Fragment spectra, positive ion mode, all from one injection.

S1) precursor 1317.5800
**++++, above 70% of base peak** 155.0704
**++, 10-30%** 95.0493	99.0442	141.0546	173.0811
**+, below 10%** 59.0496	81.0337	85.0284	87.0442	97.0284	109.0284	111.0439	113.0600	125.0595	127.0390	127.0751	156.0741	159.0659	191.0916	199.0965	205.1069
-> By mass alone: 155.0704 C8H11O3+, 141.0546 C7H9O3+, 113.0600 C6H9O2+, 109.0284 C6H5O2+, 99.0442 C5H7O2+, 95.0493 C6H7O+, 85.0284 C4H5O2+, 81.0337 C5H5O+. RT 314 s.

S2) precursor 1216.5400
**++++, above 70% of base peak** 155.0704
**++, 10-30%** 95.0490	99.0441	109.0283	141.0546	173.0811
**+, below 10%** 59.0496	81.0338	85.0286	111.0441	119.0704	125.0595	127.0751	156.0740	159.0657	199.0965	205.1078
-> By mass alone: 155.0704 C8H11O3+, 141.0546 C7H9O3+, 111.0441 C6H7O2+, 99.0441 C5H7O2+, 85.0286 C4H5O2+, 81.0338 C5H5O+, 59.0496 C3H7O+. RT 325 s.

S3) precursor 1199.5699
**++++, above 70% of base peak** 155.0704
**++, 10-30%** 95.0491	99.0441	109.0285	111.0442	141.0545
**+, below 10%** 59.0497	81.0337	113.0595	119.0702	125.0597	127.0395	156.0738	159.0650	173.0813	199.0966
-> By mass alone: 155.0704 C8H11O3+, 125.0597 C7H9O2+, 111.0442 C6H7O2+, 109.0285 C6H5O2+, 99.0441 C5H7O2+, 95.0491 C6H7O+, 81.0337 C5H5O+. RT 326 s.

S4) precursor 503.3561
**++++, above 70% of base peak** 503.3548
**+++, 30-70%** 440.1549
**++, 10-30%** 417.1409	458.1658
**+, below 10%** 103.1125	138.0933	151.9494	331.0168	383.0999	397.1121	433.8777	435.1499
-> Ion formula C25H52NaO8+; adduct and structure open. Another ion of the same compound would help confirm this. RT 377 s.

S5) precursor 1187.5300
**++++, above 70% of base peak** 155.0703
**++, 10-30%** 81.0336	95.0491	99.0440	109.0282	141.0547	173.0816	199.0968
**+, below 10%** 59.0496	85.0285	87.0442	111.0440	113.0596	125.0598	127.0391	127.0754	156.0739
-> By mass alone: 155.0703 C8H11O3+, 141.0547 C7H9O3+, 125.0598 C7H9O2+, 111.0440 C6H7O2+, 99.0440 C5H7O2+, 95.0491 C6H7O+, 87.0442 C4H7O2+, 85.0285 C4H5O2+, 81.0336 C5H5O+, 59.0496 C3H7O+. RT 320 s.

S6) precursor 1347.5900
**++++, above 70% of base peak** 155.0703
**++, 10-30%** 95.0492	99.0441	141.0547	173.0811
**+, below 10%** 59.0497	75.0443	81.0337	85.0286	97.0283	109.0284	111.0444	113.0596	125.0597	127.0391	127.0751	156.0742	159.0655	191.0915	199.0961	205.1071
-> By mass alone: 155.0703 C8H11O3+, 141.0547 C7H9O3+, 125.0597 C7H9O2+, 111.0444 C6H7O2+, 109.0284 C6H5O2+, 99.0441 C5H7O2+, 95.0492 C6H7O+, 85.0286 C4H5O2+, 81.0337 C5H5O+, 59.0497 C3H7O+. RT 325 s.

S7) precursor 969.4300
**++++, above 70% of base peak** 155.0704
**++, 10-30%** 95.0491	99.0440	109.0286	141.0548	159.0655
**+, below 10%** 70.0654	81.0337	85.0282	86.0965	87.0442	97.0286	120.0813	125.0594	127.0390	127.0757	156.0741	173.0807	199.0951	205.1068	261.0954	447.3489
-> By mass alone: 155.0704 C8H11O3+, 141.0548 C7H9O3+, 109.0286 C6H5O2+, 99.0440 C5H7O2+, 95.0491 C6H7O+, 70.0654 C4H8N+. RT 334 s.

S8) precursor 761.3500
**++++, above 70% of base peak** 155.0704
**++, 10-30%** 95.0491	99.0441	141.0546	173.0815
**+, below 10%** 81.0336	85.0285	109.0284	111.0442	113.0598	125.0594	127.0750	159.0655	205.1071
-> By mass alone: 155.0704 C8H11O3+, 141.0546 C7H9O3+, 113.0598 C6H9O2+, 111.0442 C6H7O2+, 109.0284 C6H5O2+, 99.0441 C5H7O2+, 95.0491 C6H7O+, 85.0285 C4H5O2+, 81.0336 C5H5O+. RT 314 s.

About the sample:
Organism: Homo sapiens
Mass spectrometer: Q Exactive
Preparation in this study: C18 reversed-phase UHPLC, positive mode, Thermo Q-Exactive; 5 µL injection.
This injection: time: 19:00; method: C18 reversed-phase, positive mode, Q Exactive
Study: SEED - - part 1 Jan 2018
Tags: SEED, Human
